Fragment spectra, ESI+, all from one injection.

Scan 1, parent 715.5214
m/z 713.3442 intensiteit 10
m/z 389.2690 intensiteit 14 C24H37O4+
m/z 371.2583 intensiteit 22 C24H35O3+
m/z 325.2512 intensiteit 10
m/z 307.2424 intensiteit 8 C23H31+
m/z 233.1766 intensiteit 14
m/z 175.1334 intensiteit 44 C9H19O3+
m/z 171.1362 intensiteit 7
m/z 135.1134 intensiteit 8
m/z 117.0915 intensiteit 100 C6H13O2+
ID: Likely formula C36H74O13 ([M+H]+, ion C36H75O13+). Observed at 220 s.
Possible structures for C36H74O13 [M+H]+ (probability): 0.11 PPG (12), CC(O)COC(C)COC(C)COC(C)COC(C)COC(C)COC(C)COC(C)COC(C)COC(C)COC(C)COC(C)CO; 0.06 OCCCOCCCOCCCOCCCOCCCOCCCOCCCOCCCOCCCOCCCOCCCOCCCO; 0.05 COCCOCCCOCCCOCCCOCCCOCCCOCCCOCCCOCCCOCCCOCCCOCCCO; 0.78 not listed

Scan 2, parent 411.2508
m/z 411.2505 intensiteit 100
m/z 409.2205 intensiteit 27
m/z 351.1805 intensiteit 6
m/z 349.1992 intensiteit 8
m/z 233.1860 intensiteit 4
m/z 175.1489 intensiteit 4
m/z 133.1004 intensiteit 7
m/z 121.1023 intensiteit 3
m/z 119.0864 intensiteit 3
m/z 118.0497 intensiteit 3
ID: Ion formula probably C24H36NaO4+. A better scan would help confirm this. Observed at 221 s.

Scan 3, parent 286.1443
m/z 286.1445 intensiteit 70 C17H20NO3+ precursor
m/z 202.0586 intensiteit 16
m/z 201.0555 intensiteit 100 C12H9O3+ loss of C5H11N
m/z 173.0570 intensiteit 7
m/z 171.0461 intensiteit 10
m/z 159.0433 intensiteit 4
m/z 143.0509 intensiteit 11
m/z 136.0495 intensiteit 3
m/z 135.0453 intensiteit 22 C8H7O2+
m/z 115.0538 intensiteit 34 C9H7+
ID: The ion is C17H20NO3+. A better scan would help confirm this. Observed at 222 s.

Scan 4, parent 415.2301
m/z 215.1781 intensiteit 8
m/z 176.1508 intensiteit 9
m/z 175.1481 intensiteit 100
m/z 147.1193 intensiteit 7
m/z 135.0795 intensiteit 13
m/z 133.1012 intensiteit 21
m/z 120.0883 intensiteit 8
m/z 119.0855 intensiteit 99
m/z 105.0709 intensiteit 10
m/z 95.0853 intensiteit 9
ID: Fragments with one fitting formula: 133.1012 C10H13+, 119.0855 C9H11+, 95.0853 C7H11+. Observed at 223 s.

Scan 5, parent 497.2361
m/z 497.2357 intensiteit 100 C23H38NaO10+ precursor
m/z 495.2566 intensiteit 38
m/z 437.2140 intensiteit 16 C21H34NaO8+ loss of C2H4O2
m/z 435.2375 intensiteit 7 C22H36NaO7+ loss of CH2O3
m/z 175.1480 intensiteit 16 C13H19+
m/z 171.1389 intensiteit 8 C10H19O2+
m/z 133.1011 intensiteit 11 C10H13+
m/z 119.0858 intensiteit 9 C9H11+
m/z 105.0698 intensiteit 5 C8H9+
m/z 91.0546 intensiteit 6 C7H7+
ID: Ion formula probably C23H38NaO10+. Observed at 223 s.

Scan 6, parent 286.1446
m/z 286.1442 intensiteit 100 C17H20NO3+ precursor
m/z 202.0567 intensiteit 3
m/z 201.0555 intensiteit 73 C12H9O3+ loss of C5H11N
m/z 173.0618 intensiteit 7
m/z 171.0439 intensiteit 10 C11H7O2+
m/z 143.0484 intensiteit 15
m/z 135.0450 intensiteit 13 C8H7O2+
m/z 116.0549 intensiteit 3
m/z 115.0546 intensiteit 18 C9H7+
m/z 113.0611 intensiteit 3
ID: The ion is C17H20NO3+. A better scan would help confirm this. Observed at 223 s.

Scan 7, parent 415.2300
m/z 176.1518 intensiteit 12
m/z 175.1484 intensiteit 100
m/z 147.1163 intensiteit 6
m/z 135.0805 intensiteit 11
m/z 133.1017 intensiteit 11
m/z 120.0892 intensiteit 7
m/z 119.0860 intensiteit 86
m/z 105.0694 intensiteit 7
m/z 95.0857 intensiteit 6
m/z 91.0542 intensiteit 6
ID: Fragments with one fitting formula: 135.0805 C9H11O+, 133.1017 C10H13+, 119.0860 C9H11+, 95.0857 C7H11+, 91.0542 C7H7+. Observed at 224 s.

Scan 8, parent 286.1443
m/z 286.1457 intensiteit 100 C17H20NO3+ precursor
m/z 201.0547 intensiteit 81 C12H9O3+ loss of C5H11N
m/z 173.0578 intensiteit 6
m/z 171.0446 intensiteit 14 C11H7O2+
m/z 151.1042 intensiteit 5
m/z 147.1184 intensiteit 7
m/z 143.0487 intensiteit 13 C10H7O+
m/z 135.0442 intensiteit 14 C8H7O2+
m/z 115.0562 intensiteit 29
m/z 112.0747 intensiteit 11
ID: The ion is C17H20NO3+. Likely class: Benzodioxoles. A better scan would help confirm this. Observed at 224 s.

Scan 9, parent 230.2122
m/z 230.2129 intensiteit 100 C13H28NO2+ precursor
m/z 212.2043 intensiteit 22
m/z 202.2169 intensiteit 50 C12H28NO+ loss of CO
m/z 168.0631 intensiteit 5
m/z 121.0999 intensiteit 4
m/z 109.1024 intensiteit 7
m/z 107.0879 intensiteit 4
ID: Ion formula probably C13H28NO2+. A better scan would help confirm this. Observed at 225 s.

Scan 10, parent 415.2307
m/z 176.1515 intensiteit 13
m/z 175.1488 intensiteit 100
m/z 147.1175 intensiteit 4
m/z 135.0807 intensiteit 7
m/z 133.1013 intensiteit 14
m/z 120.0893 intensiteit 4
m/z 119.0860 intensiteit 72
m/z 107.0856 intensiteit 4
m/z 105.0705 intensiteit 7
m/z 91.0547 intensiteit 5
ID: Fragments with one fitting formula: 135.0807 C9H11O+, 133.1013 C10H13+, 119.0860 C9H11+, 105.0705 C8H9+. Tentative formulas, best first: C19H36NaO8+ 0.31. Observed at 225 s.

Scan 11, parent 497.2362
m/z 497.2362 intensiteit 100 C23H38NaO10+ precursor
m/z 495.2550 intensiteit 19
m/z 437.2156 intensiteit 24 C21H34NaO8+ loss of C2H4O2
m/z 435.2368 intensiteit 6 C22H36NaO7+ loss of CH2O3
m/z 175.1486 intensiteit 17 C13H19+
m/z 171.1383 intensiteit 11 C10H19O2+
m/z 147.1173 intensiteit 4 C11H15+
m/z 145.1009 intensiteit 4 C11H13+
m/z 133.1004 intensiteit 7
m/z 119.0851 intensiteit 6 C9H11+
ID: Ion formula probably C23H38NaO10+. Observed at 225 s.

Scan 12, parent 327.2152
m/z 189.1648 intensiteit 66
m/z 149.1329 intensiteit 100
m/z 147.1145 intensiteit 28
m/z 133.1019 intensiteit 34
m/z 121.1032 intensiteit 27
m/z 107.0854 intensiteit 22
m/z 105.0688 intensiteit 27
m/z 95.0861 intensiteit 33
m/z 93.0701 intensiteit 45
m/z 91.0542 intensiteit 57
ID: Fragments with one fitting formula: 149.1329 C11H17+, 133.1019 C10H13+, 107.0854 C8H11+, 95.0861 C7H11+, 93.0701 C7H9+, 91.0542 C7H7+. Often a marker: 91.0542 (benzyl or tropylium); isomers are possible. Observed at 225 s.

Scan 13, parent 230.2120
m/z 230.2120 intensiteit 100 C13H28NO2+ precursor
m/z 213.2058 intensiteit 2
m/z 212.2030 intensiteit 23
m/z 204.1940 intensiteit 3
m/z 203.2139 intensiteit 4
m/z 202.2162 intensiteit 42 C12H28NO+ loss of CO
m/z 187.2266 intensiteit 5
m/z 159.0798 intensiteit 3
m/z 90.0537 intensiteit 4
ID: Likely formula C13H27NO2 ([M+H]+, ion C13H28NO2+). A better scan would help confirm this. Observed at 225 s.

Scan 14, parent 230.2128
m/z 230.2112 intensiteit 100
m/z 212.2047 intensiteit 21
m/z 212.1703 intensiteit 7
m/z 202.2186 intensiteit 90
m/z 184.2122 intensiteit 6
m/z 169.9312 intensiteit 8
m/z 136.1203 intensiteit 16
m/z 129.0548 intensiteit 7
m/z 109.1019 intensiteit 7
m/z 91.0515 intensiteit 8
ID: Precursor loses CO to 202.2186. Observed at 227 s.

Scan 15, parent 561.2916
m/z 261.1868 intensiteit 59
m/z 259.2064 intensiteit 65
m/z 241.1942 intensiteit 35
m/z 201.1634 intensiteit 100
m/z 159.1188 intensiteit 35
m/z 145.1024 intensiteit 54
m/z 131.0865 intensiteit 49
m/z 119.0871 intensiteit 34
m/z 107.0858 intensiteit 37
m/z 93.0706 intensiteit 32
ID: Fragments with one fitting formula: 107.0858 C8H11+, 93.0706 C7H9+. Observed at 227 s.

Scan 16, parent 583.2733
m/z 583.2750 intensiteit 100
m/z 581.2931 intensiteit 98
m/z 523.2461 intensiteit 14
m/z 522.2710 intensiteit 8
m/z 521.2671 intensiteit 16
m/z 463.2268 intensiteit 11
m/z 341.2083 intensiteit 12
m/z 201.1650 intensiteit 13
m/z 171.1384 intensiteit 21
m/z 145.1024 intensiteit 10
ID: Ion formula probably C27H44NaO12+. A better scan would help confirm this. Observed at 227 s.

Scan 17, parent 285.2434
m/z 249.2203 intensiteit 16
m/z 149.1313 intensiteit 29
m/z 135.1183 intensiteit 38
m/z 121.1017 intensiteit 33 C9H13+
m/z 109.1022 intensiteit 52 C8H13+
m/z 107.0841 intensiteit 38
m/z 95.0859 intensiteit 100 C7H11+
m/z 93.0716 intensiteit 19
m/z 81.0704 intensiteit 52 C6H9+
m/z 79.0538 intensiteit 20 C6H7+
ID: Ion formula probably C17H33O3+. A better scan would help confirm this. Observed at 228 s.

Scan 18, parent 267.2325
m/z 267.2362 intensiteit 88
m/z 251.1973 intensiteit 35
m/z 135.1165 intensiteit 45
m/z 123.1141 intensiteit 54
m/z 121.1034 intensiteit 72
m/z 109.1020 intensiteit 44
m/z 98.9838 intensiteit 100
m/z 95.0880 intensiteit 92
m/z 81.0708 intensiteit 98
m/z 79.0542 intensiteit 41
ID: Fragments with one fitting formula: 79.0542 C6H7+. Observed at 228 s.

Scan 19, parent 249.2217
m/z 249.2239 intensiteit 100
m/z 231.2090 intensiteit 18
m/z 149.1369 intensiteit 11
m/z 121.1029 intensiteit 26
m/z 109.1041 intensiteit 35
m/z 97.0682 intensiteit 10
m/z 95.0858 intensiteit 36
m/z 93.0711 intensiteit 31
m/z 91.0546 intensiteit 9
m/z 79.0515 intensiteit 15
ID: Fragments with one fitting formula: 95.0858 C7H11+, 91.0546 C7H7+. Often a marker: 91.0546 (benzyl or tropylium); isomers are possible. Observed at 229 s.

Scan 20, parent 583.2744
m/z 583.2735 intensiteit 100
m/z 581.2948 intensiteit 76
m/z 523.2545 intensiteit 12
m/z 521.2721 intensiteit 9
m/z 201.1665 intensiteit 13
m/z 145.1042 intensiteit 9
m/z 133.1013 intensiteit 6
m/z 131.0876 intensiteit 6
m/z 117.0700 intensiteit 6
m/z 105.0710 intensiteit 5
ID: Ion formula probably C27H44NaO12+. A better scan would help confirm this. Observed at 229 s.

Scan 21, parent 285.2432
m/z 149.1315 intensiteit 40
m/z 135.1183 intensiteit 41
m/z 121.1027 intensiteit 51
m/z 109.1023 intensiteit 55 C8H13+
m/z 107.0847 intensiteit 42
m/z 95.0855 intensiteit 100 C7H11+
m/z 93.0704 intensiteit 58 C7H9+
m/z 83.0853 intensiteit 29 C6H11+
m/z 81.0703 intensiteit 97 C6H9+
m/z 79.0542 intensiteit 31 C6H7+
ID: The ion is C17H33O3+. A better scan would help confirm this. Observed at 230 s.

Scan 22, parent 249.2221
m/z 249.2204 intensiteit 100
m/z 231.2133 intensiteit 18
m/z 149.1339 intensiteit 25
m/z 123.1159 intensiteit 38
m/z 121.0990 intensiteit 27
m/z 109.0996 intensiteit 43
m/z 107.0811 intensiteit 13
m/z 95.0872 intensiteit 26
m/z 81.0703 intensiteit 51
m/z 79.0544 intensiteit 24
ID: Ion formula probably C17H29O+. Observed at 230 s.

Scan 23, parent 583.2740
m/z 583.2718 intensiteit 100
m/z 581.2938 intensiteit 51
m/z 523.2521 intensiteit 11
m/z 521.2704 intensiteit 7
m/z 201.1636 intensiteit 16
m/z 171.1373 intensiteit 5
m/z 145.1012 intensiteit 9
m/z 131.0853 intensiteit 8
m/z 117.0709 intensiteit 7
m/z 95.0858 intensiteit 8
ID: Precursor loses C2H4O2 to 523.2521. Fragments with one fitting formula: 145.1012 C11H13+, 131.0853 C10H11+, 95.0858 C7H11+. Observed at 230 s.

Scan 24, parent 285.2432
m/z 149.1309 intensiteit 26
m/z 135.1137 intensiteit 23
m/z 121.1009 intensiteit 28 C9H13+
m/z 109.1017 intensiteit 59 C8H13+
m/z 107.0856 intensiteit 39 C8H11+
m/z 97.1002 intensiteit 21
m/z 95.0848 intensiteit 89 C7H11+
m/z 83.0869 intensiteit 21
m/z 81.0697 intensiteit 100 C6H9+
m/z 79.0545 intensiteit 34 C6H7+
ID: The ion is C17H33O3+. A better scan would help confirm this. Observed at 230 s.

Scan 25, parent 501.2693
m/z 202.1687 intensiteit 16
m/z 201.1643 intensiteit 100 C15H21+
m/z 173.1344 intensiteit 7
m/z 159.1175 intensiteit 16 C12H15+
m/z 145.1013 intensiteit 22 C11H13+
m/z 135.1174 intensiteit 6 C10H15+
m/z 131.0851 intensiteit 14 C10H11+
m/z 117.0695 intensiteit 14 C9H9+
m/z 107.0857 intensiteit 10 C8H11+
m/z 95.0866 intensiteit 10 C7H11+
ID: Ion formula probably C25H41O10+. Observed at 231 s.

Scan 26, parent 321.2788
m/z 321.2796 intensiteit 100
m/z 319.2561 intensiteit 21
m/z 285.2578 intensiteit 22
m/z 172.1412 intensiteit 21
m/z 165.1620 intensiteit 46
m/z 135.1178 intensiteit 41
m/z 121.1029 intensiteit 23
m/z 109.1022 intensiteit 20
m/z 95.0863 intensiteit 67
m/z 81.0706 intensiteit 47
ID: [M+H]+ of C21H36O2; best candidate, uncertain: pregnanediol, CC(O)C1CCC2C3CCC4CC(O)CCC4(C)C3CCC12C. Observed at 232 s.

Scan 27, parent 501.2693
m/z 202.1669 intensiteit 14
m/z 201.1643 intensiteit 100 C15H21+
m/z 159.1165 intensiteit 7 C12H15+
m/z 145.1009 intensiteit 17 C11H13+
m/z 133.1027 intensiteit 4
m/z 131.0856 intensiteit 8 C10H11+
m/z 117.0709 intensiteit 7 C9H9+
m/z 95.0853 intensiteit 7 C7H11+
m/z 81.0695 intensiteit 4 C6H9+
m/z 79.0553 intensiteit 4
ID: Likely formula C25H40O10 ([M+H]+, ion C25H41O10+). Observed at 232 s.

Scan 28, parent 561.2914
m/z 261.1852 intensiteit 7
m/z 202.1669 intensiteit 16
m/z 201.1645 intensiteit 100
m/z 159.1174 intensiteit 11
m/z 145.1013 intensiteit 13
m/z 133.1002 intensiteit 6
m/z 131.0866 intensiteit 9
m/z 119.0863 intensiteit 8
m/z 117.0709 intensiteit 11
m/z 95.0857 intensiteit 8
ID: Fragments with one fitting formula: 159.1174 C12H15+, 145.1013 C11H13+, 119.0863 C9H11+, 95.0857 C7H11+. Observed at 233 s.

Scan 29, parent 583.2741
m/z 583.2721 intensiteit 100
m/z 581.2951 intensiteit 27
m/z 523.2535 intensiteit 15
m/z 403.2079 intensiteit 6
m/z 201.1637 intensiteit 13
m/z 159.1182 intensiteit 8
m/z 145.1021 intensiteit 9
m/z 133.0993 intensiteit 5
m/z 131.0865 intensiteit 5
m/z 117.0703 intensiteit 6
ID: Precursor loses C2H4O2 to 523.2535. Fragments with one fitting formula: 117.0703 C9H9+. Observed at 233 s.

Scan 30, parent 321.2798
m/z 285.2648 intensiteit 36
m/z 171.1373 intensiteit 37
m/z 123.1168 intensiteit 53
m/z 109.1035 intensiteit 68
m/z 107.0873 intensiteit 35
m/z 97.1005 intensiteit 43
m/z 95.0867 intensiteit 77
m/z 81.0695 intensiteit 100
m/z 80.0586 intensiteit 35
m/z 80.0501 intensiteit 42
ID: Ion formula probably C21H37O2+. Observed at 233 s.

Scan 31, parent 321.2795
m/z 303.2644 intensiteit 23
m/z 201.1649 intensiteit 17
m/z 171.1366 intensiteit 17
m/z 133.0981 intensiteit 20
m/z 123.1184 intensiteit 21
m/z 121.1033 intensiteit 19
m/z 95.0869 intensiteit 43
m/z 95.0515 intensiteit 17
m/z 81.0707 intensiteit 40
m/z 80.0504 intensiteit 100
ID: Ion formula probably C21H37O2+. Observed at 234 s.

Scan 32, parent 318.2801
m/z 318.2798 intensiteit 100 C21H36NO+ precursor
m/z 217.1597 intensiteit 2 C15H21O+
m/z 200.1752 intensiteit 1
m/z 199.1702 intensiteit 10
m/z 159.1179 intensiteit 1 C12H15+
m/z 121.1013 intensiteit 1 C9H13+
m/z 119.0692 intensiteit 1
m/z 109.1037 intensiteit 1
m/z 95.0850 intensiteit 3 C7H11+
m/z 80.0501 intensiteit 11 C5H6N+
ID: Ion formula probably C21H36NO+. Observed at 244 s.
Possible structures for C21H36NO [M]+ (probability): 0.13 CC(=O)CCCCCCCCCCCCCC[n+]1ccccc1 (in silico); 0.03 16-pyridin-1-ium-1-ylhexadecanal, O=CCCCCCCCCCCCCCCC[n+]1ccccc1; 0.84 not listed

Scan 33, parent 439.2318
m/z 439.2307 intensiteit 100 C21H36NaO8+ precursor
m/z 437.2505 intensiteit 28
m/z 437.2036 intensiteit 5
m/z 379.2092 intensiteit 25 C19H32NaO6+ loss of C2H4O2
m/z 377.2313 intensiteit 8 C20H34NaO5+ loss of CH2O3
m/z 261.2224 intensiteit 5 C18H29O+
m/z 259.1671 intensiteit 5 C15H24NaO2+
m/z 199.1730 intensiteit 9
m/z 133.0841 intensiteit 5
m/z 95.0869 intensiteit 5
ID: Ion formula probably C21H36NaO8+. A better scan would help confirm this. Observed at 245 s.

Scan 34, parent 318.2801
m/z 318.2789 intensiteit 100 C21H36NO+ precursor
m/z 203.1436 intensiteit 2 C14H19O+
m/z 199.1684 intensiteit 14
m/z 145.1020 intensiteit 4 C11H13+
m/z 113.0607 intensiteit 2
m/z 109.1031 intensiteit 3
m/z 107.0853 intensiteit 2 C8H11+
m/z 95.0853 intensiteit 3 C7H11+
m/z 81.0679 intensiteit 3
m/z 80.0499 intensiteit 18 C5H6N+
ID: Ion formula probably C21H36NO+. Observed at 246 s.

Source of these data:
Species: Homo sapiens
Instrument: maXis
Method: maXis QTOF LC-MS
Treatment: diet with fewer than 10 types of plants
Dataset: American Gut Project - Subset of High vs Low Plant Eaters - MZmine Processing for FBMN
